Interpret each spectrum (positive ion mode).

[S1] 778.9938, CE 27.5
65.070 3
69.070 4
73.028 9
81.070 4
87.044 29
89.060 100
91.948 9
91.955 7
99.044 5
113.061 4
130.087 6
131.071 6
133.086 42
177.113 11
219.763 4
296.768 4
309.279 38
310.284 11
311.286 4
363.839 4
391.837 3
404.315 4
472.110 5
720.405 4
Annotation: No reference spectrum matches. Formula: undetermined. Small ions: 89.060 C4H9O2+, 87.044 C4H7O2+, 73.028 C3H5O2+. Commonly read as 89.060 (polyethylene glycol unit), though other structures fit. Elutes at 183 s.

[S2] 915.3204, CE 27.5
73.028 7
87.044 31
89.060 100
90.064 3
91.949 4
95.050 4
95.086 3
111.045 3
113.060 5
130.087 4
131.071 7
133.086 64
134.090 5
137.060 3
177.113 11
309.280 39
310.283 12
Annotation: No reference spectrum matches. Formula: undetermined. Small ions: 89.060 C4H9O2+, 87.044 C4H7O2+, 73.028 C3H5O2+. Commonly read as 89.060 (polyethylene glycol unit), though other structures fit. The spectrum may be mixed. Elutes at 169 s.

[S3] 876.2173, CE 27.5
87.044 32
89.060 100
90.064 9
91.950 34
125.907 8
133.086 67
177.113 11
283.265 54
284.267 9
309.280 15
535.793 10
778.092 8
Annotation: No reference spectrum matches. Formula: undetermined. Small ions: 89.060 C4H9O2+, 87.044 C4H7O2+. Commonly read as 89.060 (polyethylene glycol unit), though other structures fit. Elutes at 183 s.

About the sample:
Sample origin: Mus musculus
Mass spectrometer: Thermo Q Exactive Orbitrap
Material: blood plasma
Medium: high-fat diet
Treatment: vehicle
Run details: diet: HFD; sample source: Plasma; chromatography: Reversed phase; Thermo Acclaim C30 (150 x 2.1mm,3um)
Dataset: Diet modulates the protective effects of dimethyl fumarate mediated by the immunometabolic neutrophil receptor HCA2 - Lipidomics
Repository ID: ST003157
